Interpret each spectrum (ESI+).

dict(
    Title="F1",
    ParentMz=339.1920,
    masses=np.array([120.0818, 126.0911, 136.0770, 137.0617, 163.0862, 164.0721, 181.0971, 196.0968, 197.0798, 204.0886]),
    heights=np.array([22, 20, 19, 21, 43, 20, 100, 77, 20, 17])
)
Low-mass fragments fit 136.0770 C8H10NO+, 120.0818 C8H10N+. Often a marker: 136.0770 (tyrosine immonium), 120.0818 (phenylalanine immonium); isomers are possible. Ranked ion formulas (unconfirmed): C17H27N2O5+, score 0.28. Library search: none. Elutes at 223 s.

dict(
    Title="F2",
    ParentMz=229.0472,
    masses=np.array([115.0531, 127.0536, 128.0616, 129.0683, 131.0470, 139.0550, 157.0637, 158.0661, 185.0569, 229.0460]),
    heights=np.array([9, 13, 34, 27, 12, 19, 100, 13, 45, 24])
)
Neutral losses: CO2 to 185.0569. Ranked ion formulas (unconfirmed): C11H10NaO4+, score 0.16. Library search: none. Elutes at 304 s.

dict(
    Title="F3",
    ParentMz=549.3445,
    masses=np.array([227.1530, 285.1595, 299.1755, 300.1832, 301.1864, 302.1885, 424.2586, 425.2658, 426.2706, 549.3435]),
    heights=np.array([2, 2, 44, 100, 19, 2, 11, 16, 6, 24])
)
Likely formula C32H44N4O4 ([M+H]+, ion C32H45N4O4+). This scan alone may not settle the call. Elutes at 363 s.
Assigned peaks: 549.3435 C32H45N4O4+ precursor; 424.2586 C25H34N3O3+; 300.1832 C18H24N2O2+•; 299.1755 C18H23N2O2+

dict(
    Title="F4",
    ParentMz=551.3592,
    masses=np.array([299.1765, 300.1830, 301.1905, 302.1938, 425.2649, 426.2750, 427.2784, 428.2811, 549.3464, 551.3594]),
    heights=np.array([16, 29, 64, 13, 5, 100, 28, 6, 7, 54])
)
Tentative composition C32H47N4O4+. Elutes at 369 s.
Assigned peaks: 551.3594 C32H47N4O4+ precursor; 426.2750 C25H36N3O3+; 300.1830 C18H24N2O2+•; 299.1765 C18H23N2O2+

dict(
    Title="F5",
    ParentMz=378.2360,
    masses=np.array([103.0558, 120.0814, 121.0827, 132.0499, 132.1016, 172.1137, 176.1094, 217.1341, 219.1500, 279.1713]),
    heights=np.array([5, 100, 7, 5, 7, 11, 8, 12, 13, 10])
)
Low-mass fragments fit 172.1137 C12H14N+, 120.0814 C8H10N+. Often a marker: 120.0814 (phenylalanine immonium); isomers are possible. Formula: undetermined. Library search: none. Elutes at 248 s.

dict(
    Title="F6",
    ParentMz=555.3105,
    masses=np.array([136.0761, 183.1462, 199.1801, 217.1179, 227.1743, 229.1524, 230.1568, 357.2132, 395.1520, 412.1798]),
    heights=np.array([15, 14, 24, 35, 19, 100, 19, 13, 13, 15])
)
Formula: undetermined. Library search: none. Elutes at 254 s.

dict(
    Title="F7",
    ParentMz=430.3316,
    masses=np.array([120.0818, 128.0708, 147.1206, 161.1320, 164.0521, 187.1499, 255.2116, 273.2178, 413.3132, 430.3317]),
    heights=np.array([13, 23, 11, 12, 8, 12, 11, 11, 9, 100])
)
Tentative composition C27H44NO3+. Elutes at 328 s.

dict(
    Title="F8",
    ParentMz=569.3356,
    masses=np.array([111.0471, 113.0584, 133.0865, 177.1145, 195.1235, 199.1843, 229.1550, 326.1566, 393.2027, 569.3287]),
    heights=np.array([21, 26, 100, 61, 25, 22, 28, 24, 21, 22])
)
Formula: undetermined. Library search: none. Elutes at 323 s.

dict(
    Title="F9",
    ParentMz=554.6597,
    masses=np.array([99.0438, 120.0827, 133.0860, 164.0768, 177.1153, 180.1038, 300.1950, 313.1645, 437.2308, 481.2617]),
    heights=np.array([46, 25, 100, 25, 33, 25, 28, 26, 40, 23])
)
Formula: undetermined. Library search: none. Elutes at 322 s.

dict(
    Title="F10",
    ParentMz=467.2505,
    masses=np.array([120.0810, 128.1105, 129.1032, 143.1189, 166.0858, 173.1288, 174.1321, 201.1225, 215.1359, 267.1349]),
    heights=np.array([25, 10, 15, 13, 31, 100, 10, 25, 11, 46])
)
Tentative composition C22H35N4O7+. Elutes at 236 s.
Ranked candidates for C22H34N4O7 [M+H]+: CC(C)C(NC(=O)C(N)C(C)O)C(=O)NC(C(=O)NC(Cc1ccccc1)C(=O)O)C(C)O (in silico): 0.05; CC(C)CC(NC(=O)C(N)CO)C(=O)NC(C(=O)NC(Cc1ccccc1)C(=O)O)C(C)O (in silico): 0.04; CCC(C)C(NC(=O)C(N)CO)C(=O)NC(C(=O)NC(Cc1ccccc1)C(=O)O)C(C)O (in silico): 0.03; something else: 0.88
Assigned peaks: 267.1349 C13H19N2O4+; 173.1288 C8H17N2O2+; 166.0858 C7H10N4O+•; 143.1189 C7H15N2O+; 129.1032 C6H13N2O+; 120.0810 C8H10N+

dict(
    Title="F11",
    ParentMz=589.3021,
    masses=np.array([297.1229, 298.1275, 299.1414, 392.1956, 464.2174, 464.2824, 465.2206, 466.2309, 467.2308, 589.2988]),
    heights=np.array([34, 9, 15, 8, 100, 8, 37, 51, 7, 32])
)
Likely formula C33H40N4O6 ([M+H]+, ion C33H41N4O6+). Elutes at 364 s.
Ranked candidates for C33H40N4O6 [M+H]+: CCC1=C(C)C(C=c2[nH]c(=Cc3[nH]c(CC4NC(=O)C(C)=C4CC)c(C)c3CCC(=O)O)c(CCC(=O)O)c2C)=NC1=O: 0.44; something else: 0.56
Assigned peaks: 589.2988 C33H41N4O6+ precursor; 467.2308 C25H31N4O5+; 464.2824 C29H38NO4+; 464.2174 C26H30N3O5+; 299.1414 C17H19N2O3+; 297.1229 C17H17N2O3+

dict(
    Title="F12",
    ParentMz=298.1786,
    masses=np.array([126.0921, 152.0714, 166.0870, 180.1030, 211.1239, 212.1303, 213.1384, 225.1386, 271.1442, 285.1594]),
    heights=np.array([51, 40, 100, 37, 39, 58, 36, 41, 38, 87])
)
Formula: undetermined. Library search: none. Elutes at 325 s.

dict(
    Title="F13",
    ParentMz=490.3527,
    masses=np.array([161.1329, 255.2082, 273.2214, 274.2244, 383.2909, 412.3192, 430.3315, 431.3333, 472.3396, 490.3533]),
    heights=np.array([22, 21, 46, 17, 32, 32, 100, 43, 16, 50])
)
Tentative composition C29H48NO5+. This spectrum alone may not be enough to confirm it. Elutes at 368 s.
Assigned peaks: 490.3533 C29H48NO5+ precursor; 430.3315 C27H44NO3+ (C2H4O2 lost); 273.2214 C19H29O+; 161.1329 C12H17+

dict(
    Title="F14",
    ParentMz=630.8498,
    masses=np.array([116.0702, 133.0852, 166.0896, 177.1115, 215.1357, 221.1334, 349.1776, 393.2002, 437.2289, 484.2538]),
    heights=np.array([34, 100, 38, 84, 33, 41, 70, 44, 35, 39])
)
Low-mass fragments fit 116.0702 C5H10NO2+. Formula: undetermined. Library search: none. Elutes at 293 s.

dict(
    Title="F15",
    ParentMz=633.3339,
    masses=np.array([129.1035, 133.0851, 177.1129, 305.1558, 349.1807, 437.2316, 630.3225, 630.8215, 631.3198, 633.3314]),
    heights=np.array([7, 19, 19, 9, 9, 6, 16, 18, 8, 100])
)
Low-mass fragments fit 129.1035 C6H13N2O+. Formula: undetermined. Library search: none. Elutes at 293 s.

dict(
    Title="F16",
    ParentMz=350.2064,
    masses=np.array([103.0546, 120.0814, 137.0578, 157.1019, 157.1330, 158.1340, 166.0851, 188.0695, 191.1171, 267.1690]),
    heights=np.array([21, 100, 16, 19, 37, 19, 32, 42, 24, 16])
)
Tentative composition C18H28N3O4+. This scan alone may not settle the call. Elutes at 244 s.

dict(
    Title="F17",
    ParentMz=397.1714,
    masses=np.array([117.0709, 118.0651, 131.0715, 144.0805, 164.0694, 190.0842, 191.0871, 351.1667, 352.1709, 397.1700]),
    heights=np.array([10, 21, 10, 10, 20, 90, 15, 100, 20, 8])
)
Neutral losses: CH2O2 to 351.1667. Low-mass fragments fit 131.0715 C6H11O3+, 118.0651 C8H8N+, 117.0709 C9H9+. Formula: undetermined. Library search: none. Elutes at 262 s.

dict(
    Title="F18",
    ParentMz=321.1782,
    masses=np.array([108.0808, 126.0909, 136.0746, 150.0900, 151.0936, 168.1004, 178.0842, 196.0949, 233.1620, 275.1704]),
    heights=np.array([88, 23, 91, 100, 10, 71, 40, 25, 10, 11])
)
Low-mass fragments fit 108.0808 C7H10N+. Ranked ion formulas (unconfirmed): C12H25N4O6+, score 0.09. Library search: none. Elutes at 305 s.

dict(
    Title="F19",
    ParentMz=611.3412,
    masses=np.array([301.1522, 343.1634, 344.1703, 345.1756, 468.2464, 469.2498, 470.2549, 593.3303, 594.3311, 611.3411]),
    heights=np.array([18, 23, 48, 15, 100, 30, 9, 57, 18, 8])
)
Likely formula C33H46N4O7 ([M+H]+, ion C33H47N4O7+). Elutes at 309 s.

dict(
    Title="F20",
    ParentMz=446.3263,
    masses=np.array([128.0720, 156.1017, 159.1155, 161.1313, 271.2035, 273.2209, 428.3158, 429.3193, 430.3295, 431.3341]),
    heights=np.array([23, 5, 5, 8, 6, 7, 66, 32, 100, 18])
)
Tentative composition C27H44NO4+. This scan alone may not settle the call. Elutes at 334 s.

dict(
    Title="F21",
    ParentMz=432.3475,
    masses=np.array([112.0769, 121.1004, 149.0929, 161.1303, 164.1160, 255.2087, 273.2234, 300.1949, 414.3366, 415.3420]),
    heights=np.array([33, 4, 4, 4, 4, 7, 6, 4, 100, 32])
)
Tentative composition C27H46NO3+. This scan alone may not settle the call. Elutes at 356 s.
Assigned peaks: 414.3366 C27H44NO2+ (H2O lost); 273.2234 C19H29O+; 112.0769 C6H10NO+

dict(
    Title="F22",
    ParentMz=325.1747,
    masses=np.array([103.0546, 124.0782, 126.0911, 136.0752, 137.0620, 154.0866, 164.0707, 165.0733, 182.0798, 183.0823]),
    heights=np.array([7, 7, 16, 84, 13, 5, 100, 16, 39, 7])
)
Tentative composition C16H25N2O5+. This spectrum alone may not be enough to confirm it. Elutes at 227 s.
Assigned peaks: 164.0707 C9H10NO2+; 154.0866 C8H12NO2+; 136.0752 C8H10NO+; 126.0911 C7H12NO+; 103.0546 C8H7+

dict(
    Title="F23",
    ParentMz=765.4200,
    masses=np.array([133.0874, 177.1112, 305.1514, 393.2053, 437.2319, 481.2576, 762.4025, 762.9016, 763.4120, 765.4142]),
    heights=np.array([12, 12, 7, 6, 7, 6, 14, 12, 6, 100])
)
Low-mass fragments fit 133.0874 C6H13O3+. Often a marker: 133.0874 (polyethylene glycol unit); isomers are possible. Formula: undetermined. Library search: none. Elutes at 310 s.

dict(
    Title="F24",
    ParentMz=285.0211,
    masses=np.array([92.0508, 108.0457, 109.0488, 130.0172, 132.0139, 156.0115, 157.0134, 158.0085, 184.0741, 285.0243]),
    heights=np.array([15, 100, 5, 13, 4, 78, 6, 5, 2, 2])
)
[M+H]+ of C10H9ClN4O2S, probably Sulfachloropyridazine, Nc1ccc(S(=O)(=O)Nc2ccc(Cl)nn2)cc1. Class: Benzene and substituted derivatives. Elutes at 219 s.
Ranked candidates for C10H9ClN4O2S [M+H]+: Sulfachloropyridazine, Nc1ccc(S(=O)(=O)Nc2ccc(Cl)nn2)cc1: 0.90; Sulfaclozine, Nc1ccc(S(=O)(=O)Nc2cncc(Cl)n2)cc1: 0.04; something else: 0.06
Assigned peaks: 285.0243 C10H10ClN4O2S+ precursor; 156.0115 C6H6NO2S+; 130.0172 C4H5ClN3+; 108.0457 C6H6NO+; 92.0508 C6H6N+

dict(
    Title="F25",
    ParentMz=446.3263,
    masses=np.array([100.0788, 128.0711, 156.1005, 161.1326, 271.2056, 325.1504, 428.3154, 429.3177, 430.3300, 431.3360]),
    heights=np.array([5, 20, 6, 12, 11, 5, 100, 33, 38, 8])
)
Tentative composition C27H44NO4+. This scan alone may not settle the call. Elutes at 341 s.
Assigned peaks: 428.3154 C27H42NO3+ (H2O lost); 271.2056 C19H27O+; 161.1326 C12H17+; 128.0711 C6H10NO2+

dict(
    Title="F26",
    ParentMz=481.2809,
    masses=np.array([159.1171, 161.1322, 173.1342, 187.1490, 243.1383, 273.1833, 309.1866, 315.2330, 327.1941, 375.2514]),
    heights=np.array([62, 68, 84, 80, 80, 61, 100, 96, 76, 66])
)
Tentative composition C26H41O8+. Elutes at 325 s.
Assigned peaks: 315.2330 C21H31O2+; 243.1383 C16H19O2+; 187.1490 C14H19+; 173.1342 C13H17+; 161.1322 C12H17+; 159.1171 C12H15+

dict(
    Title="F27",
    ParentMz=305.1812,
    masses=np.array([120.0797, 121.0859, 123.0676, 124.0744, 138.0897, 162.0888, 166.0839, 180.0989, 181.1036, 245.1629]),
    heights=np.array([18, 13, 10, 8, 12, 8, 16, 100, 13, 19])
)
Formula: undetermined. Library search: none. Elutes at 278 s.

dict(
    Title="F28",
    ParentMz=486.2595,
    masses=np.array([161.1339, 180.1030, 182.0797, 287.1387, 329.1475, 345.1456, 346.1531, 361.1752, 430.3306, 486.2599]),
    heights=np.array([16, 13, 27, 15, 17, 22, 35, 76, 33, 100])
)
Likely formula C26H35N3O6 ([M+H]+, ion C26H36N3O6+). This scan alone may not settle the call. Elutes at 374 s.
Assigned peaks: 486.2599 C26H36N3O6+ precursor; 361.1752 C19H25N2O5+; 346.1531 C18H22N2O5+•; 345.1456 C18H21N2O5+; 287.1387 C16H19N2O3+; 180.1030 C10H14NO2+; 161.1339 C12H17+

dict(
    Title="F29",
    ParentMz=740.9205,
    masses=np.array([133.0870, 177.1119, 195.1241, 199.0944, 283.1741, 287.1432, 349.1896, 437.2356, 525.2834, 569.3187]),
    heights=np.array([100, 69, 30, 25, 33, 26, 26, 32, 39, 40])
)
Low-mass fragments fit 133.0870 C6H13O3+. Often a marker: 133.0870 (polyethylene glycol unit); isomers are possible. Formula: undetermined. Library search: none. Elutes at 309 s.

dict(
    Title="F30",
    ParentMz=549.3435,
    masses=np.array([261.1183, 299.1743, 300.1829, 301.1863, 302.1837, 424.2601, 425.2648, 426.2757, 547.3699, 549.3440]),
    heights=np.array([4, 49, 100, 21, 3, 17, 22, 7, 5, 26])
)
Likely formula C32H44N4O4 ([M+H]+, ion C32H45N4O4+). This scan alone may not settle the call. Elutes at 360 s.
Assigned peaks: 549.3440 C32H45N4O4+ precursor; 426.2757 C25H36N3O3+; 424.2601 C25H34N3O3+; 300.1829 C18H24N2O2+•; 299.1743 C13H23N4O4+

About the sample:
Organism: Homo sapiens
MS platform: maXis
Study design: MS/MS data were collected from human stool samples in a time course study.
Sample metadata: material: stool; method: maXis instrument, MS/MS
Dataset: Human Stool Study from Human Stool
